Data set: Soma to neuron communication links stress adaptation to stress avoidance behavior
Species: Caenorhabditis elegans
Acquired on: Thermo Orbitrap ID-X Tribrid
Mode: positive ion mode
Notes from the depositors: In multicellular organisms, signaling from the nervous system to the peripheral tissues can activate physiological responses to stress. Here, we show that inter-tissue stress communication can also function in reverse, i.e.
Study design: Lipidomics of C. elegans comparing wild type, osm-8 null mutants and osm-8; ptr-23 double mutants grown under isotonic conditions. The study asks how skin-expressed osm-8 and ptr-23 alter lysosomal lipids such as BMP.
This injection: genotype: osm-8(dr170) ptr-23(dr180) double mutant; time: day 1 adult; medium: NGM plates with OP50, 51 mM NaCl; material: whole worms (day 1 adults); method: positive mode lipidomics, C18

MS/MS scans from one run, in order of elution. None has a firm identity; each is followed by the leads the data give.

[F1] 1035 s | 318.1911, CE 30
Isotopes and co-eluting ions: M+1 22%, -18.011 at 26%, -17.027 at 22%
72.9976 63
97.0645 100 C6H9O+
99.0440 75 C5H7O2+
123.0801 69 C8H11O+
157.0860 76 C8H13O3+
C15H28NO6+; most likely C15H24O6 as [M+NH4]+. No structure assigned. This scan alone may not settle the call. Confidence 0.87.

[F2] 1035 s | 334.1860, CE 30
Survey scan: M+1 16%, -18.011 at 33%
67.9831 38
97.0644 100 C6H9O+
101.0594 74 C5H9O2+
109.0648 44 C7H9O+
113.0596 66 C6H9O2+
Ion formula probably C15H28NO7+. This scan alone may not settle the call. Confidence 0.88.

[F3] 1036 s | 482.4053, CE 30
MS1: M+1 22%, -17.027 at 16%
89.0594 99
108.0325 17
133.0855 100
177.1131 36
197.8066 18
215.9057 20
229.9233 24
235.2476 18
283.1750 69 C12H27O7+
338.1606 18
C25H56NO7+; most likely C25H52O7 as [M+NH4]+. No structure assigned. This scan alone may not settle the call. Confidence 0.87.
Ranked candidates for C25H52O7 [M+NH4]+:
  CCCCCCCCCCCCCOCCOCCOCCOCCOCCOCCO (25%)
  CCCCCCCCCCCC(C)OCCOCCOCCOCCOCCOCCO (in silico) (5%)
  something else (70%)

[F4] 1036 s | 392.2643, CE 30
57.0699 15 C4H9+
71.0855 17 C5H11+
88.1120 12 C5H14N+
149.0231 100 C8H5O3+
150.0264 42
167.0344 12 C8H7O4+
Ion formula probably C19H38NO7+. This ion alone may not settle the call. Confidence 0.83. The spectrum may be mixed.

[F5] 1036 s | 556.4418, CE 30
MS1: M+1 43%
89.0594 100 C4H9O2+
133.0861 76 C6H13O3+
177.1123 35 C8H17O4+
272.9596 17
285.2130 18
306.1885 18
328.2566 19
389.2608 20
412.8117 20
Likely Octaethylene glycol monododecyl ether, CCCCCCCCCCCCOCCOCCOCCOCCOCCOCCOCCOCCO or a close isomer (C28H58O9, [M+NH4]+). This scan alone may not settle the call. Confidence 0.72.
Ranked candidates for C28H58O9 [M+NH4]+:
  Octaethylene glycol monododecyl ether, CCCCCCCCCCCCOCCOCCOCCOCCOCCOCCOCCOCCO (72%)
  something else (28%)

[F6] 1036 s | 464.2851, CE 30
74.0964 100 C4H12N+
87.9412 24
88.1118 71 C5H14N+
216.8120 23
318.7705 23
Ion formula probably C22H42NO9+. This ion alone may not settle the call. Confidence 0.73. The spectrum may be mixed.

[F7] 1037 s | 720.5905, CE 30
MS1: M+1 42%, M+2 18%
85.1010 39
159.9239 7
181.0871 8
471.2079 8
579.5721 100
The ion is C40H83NO7P+.

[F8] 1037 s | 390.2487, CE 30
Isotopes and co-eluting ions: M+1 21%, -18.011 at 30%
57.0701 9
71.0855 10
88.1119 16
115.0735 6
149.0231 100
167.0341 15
Low-mass fragments fit 88.1119 C5H14N+, 71.0855 C5H11+, 57.0701 C4H9+. Formula: undetermined. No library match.

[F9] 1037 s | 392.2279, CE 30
57.0698 12 C4H9+
59.0604 4
71.0855 15 C5H11+
88.1119 10 C5H14N+
149.0231 100 C8H5O3+
150.0265 47
167.0340 13 C8H7O4+
168.0363 5
Ion formula probably C18H34NO8+. This ion alone may not settle the call. Confidence 0.71. The spectrum may be mixed.

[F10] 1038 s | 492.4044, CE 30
59.0601 19
61.0793 12
88.1123 34 C5H14N+
102.1273 100 C6H16N+
122.8507 12
Ion formula probably C30H54NO4+. Confidence 0.85. The spectrum may be mixed.

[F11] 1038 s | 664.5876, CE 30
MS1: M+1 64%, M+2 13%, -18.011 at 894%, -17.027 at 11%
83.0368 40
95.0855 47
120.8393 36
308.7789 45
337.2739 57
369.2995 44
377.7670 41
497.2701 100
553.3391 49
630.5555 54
Ion formula probably C41H78NO5+. Much of the strong signal is not assigned to this ion.

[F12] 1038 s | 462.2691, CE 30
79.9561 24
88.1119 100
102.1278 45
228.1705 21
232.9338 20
Low-mass fragments fit 102.1278 C6H16N+, 88.1119 C5H14N+. Formula: undetermined. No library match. The spectrum may be mixed.

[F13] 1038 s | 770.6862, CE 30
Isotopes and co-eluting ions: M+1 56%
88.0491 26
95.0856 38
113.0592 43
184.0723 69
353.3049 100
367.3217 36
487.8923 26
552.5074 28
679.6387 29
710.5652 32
Low-mass fragments fit 113.0592 C6H9O2+, 95.0856 C7H11+. Formula: undetermined. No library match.

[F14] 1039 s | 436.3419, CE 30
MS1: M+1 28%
57.0700 9 C4H9+
71.0856 12 C5H11+
149.0229 100 C8H5O3+
167.0342 17 C8H7O4+
314.1012 5
417.3894 6
C26H46NO4+; most likely C26H42O4 as [M+NH4]+. No structure assigned. Confidence 0.93.
Ranked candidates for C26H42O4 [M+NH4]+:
  Dinonyl phthalate, CCCCCCCCCOC(=O)c1ccccc1C(=O)OCCCCCCCCC (11%)
  Octyl decyl phthalate, CCCCCCCCCCOC(=O)c1ccccc1C(=O)OCCCCCCCC (5%)
  1-O-heptyl 2-O-undecyl benzene-1,2-dicarboxylate, CCCCCCCCCCCOC(=O)c1ccccc1C(=O)OCCCCCCC (4%)
  bis(2-ethylheptyl) benzene-1,2-dicarboxylate, CCCCCC(CC)COC(=O)c1ccccc1C(=O)OCC(CC)CCCCC (3%)
  something else (77%)

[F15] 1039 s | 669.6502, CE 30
71.0854 26 C5H11+
81.0333 36 C5H5O+
83.0493 20 C5H7O+
85.1012 23 C6H13+
95.0853 26 C7H11+
109.1012 21 C8H13+
111.0438 100 C6H7O2+
123.1169 21 C9H15+
129.0543 58 C6H9O3+
250.2531 33 C17H32N+
Tentatively the lipid Cer 41:1;O3 (C41H81NO4, [M+NH4]+). This scan alone may not settle the call. Confidence 0.67. The spectrum may be mixed.

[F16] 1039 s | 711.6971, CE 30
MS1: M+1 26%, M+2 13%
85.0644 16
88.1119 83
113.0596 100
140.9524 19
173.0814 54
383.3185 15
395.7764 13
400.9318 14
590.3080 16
Low-mass fragments fit 173.0814 C9H9N4+, 113.0596 C6H9O2+, 88.1119 C5H14N+, 85.0644 C5H9O+. Formula: undetermined. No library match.

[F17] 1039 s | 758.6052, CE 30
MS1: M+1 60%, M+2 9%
83.0854 26 C6H11+
85.1015 27 C6H13+
95.0855 18 C7H11+
184.0736 27 C5H15NO4P+
617.5842 100 C41H77O3+
Ion formula probably C43H85NO7P+. Confidence 0.87.

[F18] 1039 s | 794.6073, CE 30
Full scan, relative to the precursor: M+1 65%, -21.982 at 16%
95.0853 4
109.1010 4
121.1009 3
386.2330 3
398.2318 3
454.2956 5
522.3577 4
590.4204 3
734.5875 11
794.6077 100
Low-mass fragments fit 121.1009 C9H13+, 109.1010 C8H13+, 95.0853 C7H11+. Formula: undetermined. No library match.

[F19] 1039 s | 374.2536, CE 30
88.1121 100 C5H14N+
123.0804 35 C8H11O+
214.9830 39
271.9182 38
Ion formula probably C19H36NO6+. This scan alone may not settle the call. Confidence 0.88. The spectrum may be mixed.

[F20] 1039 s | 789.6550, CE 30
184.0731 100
Probably PC O-37:1, C45H90NO7P, as [M+H]+. The selected precursor is its M+1 isotope peak. Confidence 0.89. The spectrum may be mixed.

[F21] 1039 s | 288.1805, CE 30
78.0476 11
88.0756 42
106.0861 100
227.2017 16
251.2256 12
Ranked ion formulas (unconfirmed): C14H26NO5+ 0.53. If C14H26NO5+: main product ions: 106.0861 C4H12NO2+, 88.0756 C4H10NO+. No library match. The spectrum may be mixed.

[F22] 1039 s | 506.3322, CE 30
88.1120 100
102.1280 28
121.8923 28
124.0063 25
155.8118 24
Low-mass fragments fit 102.1280 C6H16N+, 88.1120 C5H14N+. Formula: undetermined. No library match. The spectrum may be mixed.

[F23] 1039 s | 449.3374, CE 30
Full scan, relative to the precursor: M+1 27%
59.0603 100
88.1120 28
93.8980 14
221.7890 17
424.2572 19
Ranked ion formulas (unconfirmed): C26H45N2O4+ 0.62. If C26H45N2O4+: fragment formulas: 88.1120 C5H14N+, 59.0603 C2H7N2+. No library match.

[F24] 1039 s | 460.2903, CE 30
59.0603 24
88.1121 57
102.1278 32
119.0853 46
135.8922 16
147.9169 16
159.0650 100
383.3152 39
Ranked ion formulas (unconfirmed): C23H42NO8+ 0.71. If C23H42NO8+: fragments: 159.0650 C7H11O4+, 119.0853 C9H11+. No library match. The spectrum may be mixed.

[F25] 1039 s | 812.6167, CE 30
88.1118 100 C5H14N+
135.1145 18
184.0734 37 C5H15NO4P+
294.3193 19
671.6008 56
Ion formula probably C46H87NO8P+. This scan alone may not settle the call. Confidence 0.75. The spectrum may be mixed.

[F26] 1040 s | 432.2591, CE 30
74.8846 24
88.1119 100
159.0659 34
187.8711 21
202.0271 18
Low-mass fragments fit 159.0659 C8H7N4+, 88.1119 C5H14N+. Formula: undetermined. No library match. The spectrum may be mixed.

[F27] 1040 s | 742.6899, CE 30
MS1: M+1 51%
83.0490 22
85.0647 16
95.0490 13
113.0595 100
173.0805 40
Low-mass fragments fit 173.0805 C8H13O4+, 113.0595 C6H9O2+, 95.0490 C6H7O+, 85.0647 C5H9O+, 83.0490 C5H7O+. Ranked ion formulas (unconfirmed): C45H92NO6+ 0.41. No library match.

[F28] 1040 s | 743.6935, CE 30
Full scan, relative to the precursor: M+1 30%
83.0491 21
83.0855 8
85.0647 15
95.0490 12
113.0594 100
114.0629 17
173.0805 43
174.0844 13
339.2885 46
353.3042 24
Low-mass fragments fit 173.0805 C8H13O4+, 113.0594 C6H9O2+, 95.0490 C6H7O+, 85.0647 C5H9O+, 83.0855 C6H11+, 83.0491 C5H7O+. Formula: undetermined. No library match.

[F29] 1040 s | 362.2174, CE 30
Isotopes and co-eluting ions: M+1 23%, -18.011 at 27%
97.0646 68 C6H9O+
99.0440 80 C5H7O2+
113.0597 100 C6H9O2+
157.0846 72
214.9372 64
297.9019 61
The ion is C17H32NO7+. This scan alone may not settle the call. Confidence 0.92.
Ranked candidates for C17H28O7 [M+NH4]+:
  [6-oxo-6-(2-prop-2-enoyloxyethoxy)hexyl] 6-hydroxyhexanoate, C=CC(=O)OCCOC(=O)CCCCCOC(=O)CCCCCO (27%)
  something else (73%)

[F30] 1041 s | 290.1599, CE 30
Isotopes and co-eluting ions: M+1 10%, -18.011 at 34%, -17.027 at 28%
53.0298 34
101.0595 56 C5H9O2+
162.8074 27
169.0862 100 C9H13O3+
185.1152 43
193.9706 32
227.1274 35 C12H19O4+ (loss of CH5NO2)
261.9636 33
The ion is C13H24NO6+. This scan alone may not settle the call. Confidence 0.93.

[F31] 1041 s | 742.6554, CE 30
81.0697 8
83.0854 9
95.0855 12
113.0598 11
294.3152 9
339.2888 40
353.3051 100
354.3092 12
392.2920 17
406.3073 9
Ranked ion formulas (unconfirmed): C44H88NO7+ 0.91. If C44H88NO7+: fragments: 353.3051 C22H41O3+, 339.2888 C21H39O3+, 294.3152 C20H40N+, 113.0598 C6H9O2+, 95.0855 C7H11+, 83.0854 C6H11+, 81.0697 C6H9+. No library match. The spectrum may be mixed.

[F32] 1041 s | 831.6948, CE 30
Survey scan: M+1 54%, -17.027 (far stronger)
184.0734 100 C5H15NO4P+
C47H96N2O7P+; most likely C47H95N2O7P as [M+H]+. No structure assigned. Confidence 0.83.

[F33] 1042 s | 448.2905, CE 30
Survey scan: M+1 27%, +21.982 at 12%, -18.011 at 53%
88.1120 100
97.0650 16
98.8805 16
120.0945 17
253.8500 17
Low-mass fragments fit 97.0650 C6H9O+, 88.1120 C5H14N+. Formula: undetermined. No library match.

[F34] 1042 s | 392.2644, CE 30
57.0698 8 C4H9+
71.0856 13 C5H11+
72.0890 4
88.1120 9 C5H14N+
97.0642 5 C6H9O+
149.0232 100 C8H5O3+
150.0263 43
167.0342 14 C8H7O4+
168.0379 7
Ion formula probably C19H38NO7+. This ion alone may not settle the call. Confidence 0.77. The spectrum may be mixed.
